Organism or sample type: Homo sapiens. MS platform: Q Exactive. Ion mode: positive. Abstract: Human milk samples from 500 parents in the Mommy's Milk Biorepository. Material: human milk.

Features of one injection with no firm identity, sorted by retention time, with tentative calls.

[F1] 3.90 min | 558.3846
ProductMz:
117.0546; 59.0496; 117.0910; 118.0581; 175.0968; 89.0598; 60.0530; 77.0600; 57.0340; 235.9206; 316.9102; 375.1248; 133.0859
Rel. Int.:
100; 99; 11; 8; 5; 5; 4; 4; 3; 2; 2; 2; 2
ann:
C5H9O3+; C3H7O+; C6H13O2+; -; C8H15O4+; C4H9O2+; -; -; -; -; -; -; -
Annotation?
C26H56NO11+; most likely C26H52O11 as [M+NH4]+. No structure assigned.
Possible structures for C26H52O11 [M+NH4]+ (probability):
  CC(O)COC(C)COC(C)COC(C)COC(C)COC(C)COC(C)COC(C)COCC(=O)O (in silico), p=0.11
  CC(CO)OCC(C)OCC(C)OCC(C)OCC(C)OCC(C)OCC(C)OCC(C)OCC(=O)O (in silico), p=0.03
  other, p=0.86

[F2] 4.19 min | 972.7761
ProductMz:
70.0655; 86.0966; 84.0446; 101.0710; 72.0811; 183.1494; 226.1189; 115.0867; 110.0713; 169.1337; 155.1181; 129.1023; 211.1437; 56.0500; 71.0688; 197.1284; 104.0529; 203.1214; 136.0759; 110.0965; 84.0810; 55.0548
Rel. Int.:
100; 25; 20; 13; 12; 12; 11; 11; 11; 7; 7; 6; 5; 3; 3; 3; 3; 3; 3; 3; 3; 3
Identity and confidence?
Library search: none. No formula scored well. Small ions: 169.1337 C9H17N2O+, 155.1181 C8H15N2O+, 129.1023 C6H13N2O+, 115.0867 C5H11N2O+, 110.0713 C5H8N3+, 101.0710 C4H9N2O+, 86.0966 C5H12N+, 84.0446 C4H6NO+, 72.0811 C4H10N+, 70.0655 C4H8N+. Possible markers: 86.0966 (leucine or isoleucine immonium), 84.0446 (glutamate or glutamine fragment), 70.0655 (proline immonium).

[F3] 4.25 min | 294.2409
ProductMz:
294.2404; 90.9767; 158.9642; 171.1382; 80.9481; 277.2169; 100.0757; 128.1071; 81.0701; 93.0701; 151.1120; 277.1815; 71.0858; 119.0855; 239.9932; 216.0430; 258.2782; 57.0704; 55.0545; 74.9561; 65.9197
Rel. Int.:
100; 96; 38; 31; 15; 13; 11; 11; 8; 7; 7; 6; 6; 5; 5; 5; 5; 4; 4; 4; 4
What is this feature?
The ion is C16H33NNaO2+. Another ion of the same compound would help confirm this.

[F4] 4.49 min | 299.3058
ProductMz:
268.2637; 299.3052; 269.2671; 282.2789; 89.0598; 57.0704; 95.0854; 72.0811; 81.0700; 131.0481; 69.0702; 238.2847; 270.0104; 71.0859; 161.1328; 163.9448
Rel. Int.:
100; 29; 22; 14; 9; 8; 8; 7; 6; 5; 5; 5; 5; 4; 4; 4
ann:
C17H34NO+ (loss of CH5N); C18H39N2O+ (precursor); -; C18H36NO+ (loss of NH3); -; C4H9+; C7H11+; C4H10N+; C6H9+; -; C5H9+; -; -; C5H11+; C12H17+; -
Which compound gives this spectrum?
Tentatively N-[3-(methylamino)propyl]tetradecanamide, CCCCCCCCCCCCCC(=O)NCCCNC or a related isomer (C18H38N2O, [M+H]+).
Possible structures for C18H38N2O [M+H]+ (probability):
  N-[3-(methylamino)propyl]tetradecanamide, CCCCCCCCCCCCCC(=O)NCCCNC, p=0.62
  other, p=0.38

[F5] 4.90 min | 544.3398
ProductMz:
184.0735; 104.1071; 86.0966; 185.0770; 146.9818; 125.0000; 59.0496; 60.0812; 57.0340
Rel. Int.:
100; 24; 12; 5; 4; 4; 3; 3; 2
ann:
C5H15NO4P+; C5H14NO+; C5H12N+; -; -; -; -; -; -
What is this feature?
Tentatively the lipid LPC 20:4 (C28H50NO7P, [M+H]+).

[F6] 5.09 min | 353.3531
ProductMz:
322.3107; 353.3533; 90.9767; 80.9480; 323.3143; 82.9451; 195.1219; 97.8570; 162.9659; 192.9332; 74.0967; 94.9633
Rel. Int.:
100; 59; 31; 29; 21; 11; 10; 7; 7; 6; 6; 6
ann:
C21H40NO+ (loss of CH5N); C22H45N2O+ (precursor); -; -; -; -; -; -; -; -; C4H12N+; -
Identity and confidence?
Tentatively the lipid FA 19:1 amide of 1,3-diaminopropane (C22H44N2O, [M+H]+). This scan alone may not settle the call.

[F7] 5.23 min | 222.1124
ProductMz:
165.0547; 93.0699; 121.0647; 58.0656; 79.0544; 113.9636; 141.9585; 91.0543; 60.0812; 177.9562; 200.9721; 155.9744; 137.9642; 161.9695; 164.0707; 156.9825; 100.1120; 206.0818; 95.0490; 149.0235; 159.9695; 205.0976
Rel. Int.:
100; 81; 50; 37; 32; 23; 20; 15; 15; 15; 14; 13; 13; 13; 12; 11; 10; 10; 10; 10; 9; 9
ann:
C9H9O3+ (loss of C3H7N); C7H9+; C8H9O+; C3H8N+; C6H7+; -; -; C7H7+; C3H10N+; -; -; -; -; -; C9H10NO2+ (loss of C3H6O); -; -; C11H12NO3+ (loss of CH4); C6H7O+; C8H5O3+ (loss of C4H11N); -; -
Best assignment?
C12H16NO3+; most likely C12H15NO3 as [M+H]+. No structure assigned.

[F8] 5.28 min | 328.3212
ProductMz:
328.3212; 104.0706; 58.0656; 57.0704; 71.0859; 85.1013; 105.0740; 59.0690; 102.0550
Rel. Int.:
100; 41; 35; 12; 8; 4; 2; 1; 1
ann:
C20H42NO2+ (precursor); C4H10NO2+; C3H8N+; C4H9+; C5H11+; C6H13+; -; -; -
Annotation?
[M+H]+ of C20H41NO2; probably carboxymethyl-hexadecyl-dimethylazanium, CCCCCCCCCCCCCCCC[N+](C)(C)CC(=O)[O-] or a near isomer. Likely class: Carboxylic acids and derivatives.
Possible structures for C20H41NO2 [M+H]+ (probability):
  carboxymethyl-hexadecyl-dimethylazanium, CCCCCCCCCCCCCCCC[N+](C)(C)CC(=O)[O-], p=0.81
  other, p=0.19

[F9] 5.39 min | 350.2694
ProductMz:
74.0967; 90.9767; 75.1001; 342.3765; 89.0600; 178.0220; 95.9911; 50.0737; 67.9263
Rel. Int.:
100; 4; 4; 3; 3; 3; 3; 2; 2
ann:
C4H12N+; -; -; -; -; -; -; -; -
Which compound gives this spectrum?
The ion is C21H36NO3+. This scan alone may not settle the call.

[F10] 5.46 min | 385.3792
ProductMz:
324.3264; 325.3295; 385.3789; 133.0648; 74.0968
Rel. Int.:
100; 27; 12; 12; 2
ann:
C21H42NO+ (loss of C2H7NO); -; C23H49N2O2+ (precursor); -; -
Which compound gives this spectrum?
Tentatively N,N-dimethyl-3-(octadecanoylamino)propan-1-amine oxide, CCCCCCCCCCCCCCCCCC(=O)NCCC[N+](C)(C)[O-] or a related isomer (C23H48N2O2, [M+H]+).
Possible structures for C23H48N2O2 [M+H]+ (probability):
  N,N-dimethyl-3-(octadecanoylamino)propan-1-amine oxide, CCCCCCCCCCCCCCCCCC(=O)NCCC[N+](C)(C)[O-], p=0.58
  CC(C)CCCCCCCCCCCCCCC(=O)NCCC[N+](C)(C)[O-], p=0.05
  other, p=0.37

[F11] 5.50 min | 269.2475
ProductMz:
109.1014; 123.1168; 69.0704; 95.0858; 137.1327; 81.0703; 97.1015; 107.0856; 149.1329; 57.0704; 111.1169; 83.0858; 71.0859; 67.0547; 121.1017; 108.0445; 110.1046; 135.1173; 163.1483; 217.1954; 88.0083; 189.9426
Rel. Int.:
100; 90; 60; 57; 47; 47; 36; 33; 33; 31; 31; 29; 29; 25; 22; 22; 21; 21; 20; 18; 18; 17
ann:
C8H13+; C9H15+; C5H9+; C7H11+; C10H17+; C6H9+; C7H13+; C8H11+; -; C4H9+; C8H15+; C6H11+; C5H11+; C5H7+; C9H13+; -; -; C10H15+; -; C16H25+ (loss of CH8O2); -; -
What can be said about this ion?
C17H33O2+; most likely C17H32O2 as [M+H]+. No structure assigned.
Possible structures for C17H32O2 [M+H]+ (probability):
  CC(O)CC1C(C)(O)CCC2C(C)(C)CCCC21C, p=0.16
  other, p=0.84

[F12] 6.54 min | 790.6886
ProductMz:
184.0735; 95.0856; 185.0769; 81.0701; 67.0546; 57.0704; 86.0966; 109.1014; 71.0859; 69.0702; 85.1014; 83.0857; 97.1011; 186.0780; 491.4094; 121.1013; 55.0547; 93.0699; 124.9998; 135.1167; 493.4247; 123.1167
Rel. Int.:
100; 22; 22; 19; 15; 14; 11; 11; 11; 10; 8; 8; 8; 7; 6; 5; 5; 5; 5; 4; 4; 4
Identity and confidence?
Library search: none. No formula scored well. Small ions: 121.1013 C9H13+, 109.1014 C8H13+, 97.1011 C7H13+, 95.0856 C7H11+, 86.0966 C5H12N+, 85.1014 C6H13+, 83.0857 C6H11+, 81.0701 C6H9+, 71.0859 C5H11+, 69.0702 C5H9+, 67.0546 C5H7+, 55.0547 C4H7+.

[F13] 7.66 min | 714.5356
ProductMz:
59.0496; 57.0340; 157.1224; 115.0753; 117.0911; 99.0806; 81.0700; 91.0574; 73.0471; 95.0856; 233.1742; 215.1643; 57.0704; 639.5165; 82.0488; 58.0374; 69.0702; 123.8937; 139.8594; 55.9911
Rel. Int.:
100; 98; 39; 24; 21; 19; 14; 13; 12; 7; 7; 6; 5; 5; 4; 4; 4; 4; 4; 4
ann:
C3H7O+; C3H5O+; C9H17O2+; C6H11O2+; C6H13O2+; C6H11O+; C6H9+; -; -; C7H11+; C12H25O4+; C12H23O3+; C4H9+; -; -; -; C5H9+; -; -; -
What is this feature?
Ion formula probably C36H76NO12+.
Possible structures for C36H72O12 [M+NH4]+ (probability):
  C=CCOCC(C)OCC(C)OCC(C)OCC(C)OCC(C)OCC(C)OCC(C)OCC(C)OCC(C)OCC(C)OCC(C)O (in silico), p=0.14
  other, p=0.86

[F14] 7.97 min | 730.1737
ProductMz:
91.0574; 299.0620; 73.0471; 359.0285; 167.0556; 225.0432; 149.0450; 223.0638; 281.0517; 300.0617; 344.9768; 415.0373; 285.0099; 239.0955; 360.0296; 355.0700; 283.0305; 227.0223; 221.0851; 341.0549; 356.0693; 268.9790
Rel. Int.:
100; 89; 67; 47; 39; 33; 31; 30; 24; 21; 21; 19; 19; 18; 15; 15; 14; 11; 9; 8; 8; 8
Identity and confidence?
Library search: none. No formula scored well. Small ions: 149.0450 C5H9O5+.

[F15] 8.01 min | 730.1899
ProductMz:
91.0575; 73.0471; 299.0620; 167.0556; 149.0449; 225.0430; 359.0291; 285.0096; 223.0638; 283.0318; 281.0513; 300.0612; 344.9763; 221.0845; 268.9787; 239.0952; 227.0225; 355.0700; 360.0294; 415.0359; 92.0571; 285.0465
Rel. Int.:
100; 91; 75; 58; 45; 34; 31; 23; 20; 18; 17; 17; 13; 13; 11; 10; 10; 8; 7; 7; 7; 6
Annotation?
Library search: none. No formula scored well. Small ions: 149.0449 C5H9O5+.
